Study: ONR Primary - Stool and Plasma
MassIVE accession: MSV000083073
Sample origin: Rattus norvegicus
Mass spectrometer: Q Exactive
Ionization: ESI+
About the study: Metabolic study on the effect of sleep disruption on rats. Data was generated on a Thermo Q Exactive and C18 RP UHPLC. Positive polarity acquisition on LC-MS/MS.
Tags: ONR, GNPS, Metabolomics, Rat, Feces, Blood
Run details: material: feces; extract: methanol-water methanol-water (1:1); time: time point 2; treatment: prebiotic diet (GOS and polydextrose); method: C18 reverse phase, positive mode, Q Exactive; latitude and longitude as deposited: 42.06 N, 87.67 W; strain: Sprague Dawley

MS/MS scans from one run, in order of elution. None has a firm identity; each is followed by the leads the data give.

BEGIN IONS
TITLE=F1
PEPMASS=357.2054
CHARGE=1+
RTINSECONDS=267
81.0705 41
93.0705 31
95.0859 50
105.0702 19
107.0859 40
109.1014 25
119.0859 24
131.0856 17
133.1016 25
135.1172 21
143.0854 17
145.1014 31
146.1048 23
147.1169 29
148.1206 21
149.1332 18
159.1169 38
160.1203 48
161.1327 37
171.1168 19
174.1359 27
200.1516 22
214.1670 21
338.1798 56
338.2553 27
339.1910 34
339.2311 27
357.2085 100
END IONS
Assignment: Best ion formula, uncertain: C22H29O4+. This spectrum alone may not be enough to confirm it.
Annotated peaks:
  357.2085 precursor
  171.1168 C13H15+
  161.1327 C12H17+
  159.1169 C12H15+
  149.1332 C11H17+
  147.1169 C11H15+
  145.1014 C11H13+
  143.0854 C11H11+
  135.1172 C10H15+
  133.1016 C10H13+
  131.0856 C10H11+
  119.0859 C9H11+
  109.1014 C8H13+
  107.0859 C8H11+
  105.0702 C8H9+
  95.0859 C7H11+
  93.0705 C7H9+
  81.0705 C6H9+

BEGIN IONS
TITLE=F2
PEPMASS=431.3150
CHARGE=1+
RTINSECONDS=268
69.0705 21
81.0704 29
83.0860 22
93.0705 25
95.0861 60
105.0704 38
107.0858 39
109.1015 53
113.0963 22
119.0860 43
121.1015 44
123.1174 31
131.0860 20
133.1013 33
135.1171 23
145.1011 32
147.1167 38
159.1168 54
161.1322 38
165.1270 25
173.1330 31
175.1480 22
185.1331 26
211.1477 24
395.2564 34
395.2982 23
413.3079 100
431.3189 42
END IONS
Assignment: Composition C27H43O4+; not identified further. Class: Steroids and steroid derivatives.
Annotated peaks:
  431.3189 precursor
  211.1477 C16H19+
  185.1331 C14H17+
  175.1480 C13H19+
  173.1330 C13H17+
  165.1270 C11H17O+
  161.1322 C12H17+
  159.1168 C12H15+
  147.1167 C11H15+
  145.1011 C11H13+
  135.1171 C10H15+
  133.1013 C10H13+
  131.0860 C10H11+
  123.1174 C9H15+
  121.1015 C9H13+
  119.0860 C9H11+
  113.0963 C7H13O+
  109.1015 C8H13+
  107.0858 C8H11+
  105.0704 C8H9+
  95.0861 C7H11+
  93.0705 C7H9+
  83.0860 C6H11+
  81.0704 C6H9+
  69.0705 C5H9+

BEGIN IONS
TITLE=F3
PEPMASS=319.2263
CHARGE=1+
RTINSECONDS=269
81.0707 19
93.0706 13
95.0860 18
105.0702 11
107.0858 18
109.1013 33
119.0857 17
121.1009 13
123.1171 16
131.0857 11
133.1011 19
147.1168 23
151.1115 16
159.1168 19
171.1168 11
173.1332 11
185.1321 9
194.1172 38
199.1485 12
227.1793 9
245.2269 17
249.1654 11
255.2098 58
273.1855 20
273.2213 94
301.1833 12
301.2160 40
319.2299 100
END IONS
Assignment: Losses from the precursor: H2O to 301.2160, CH2O2 to 273.2213, C2H6O to 273.1855, CH2O2 + H2O to 255.2098. By mass alone: 173.1332 C13H17+, 171.1168 C13H15+, 159.1168 C12H15+, 151.1115 C10H15O+, 147.1168 C11H15+, 133.1011 C10H13+, 131.0857 C10H11+, 123.1171 C9H15+, 121.1009 C9H13+, 119.0857 C9H11+, 109.1013 C8H13+, 107.0858 C8H11+, 105.0702 C8H9+, 95.0860 C7H11+. Formula: undetermined. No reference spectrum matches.
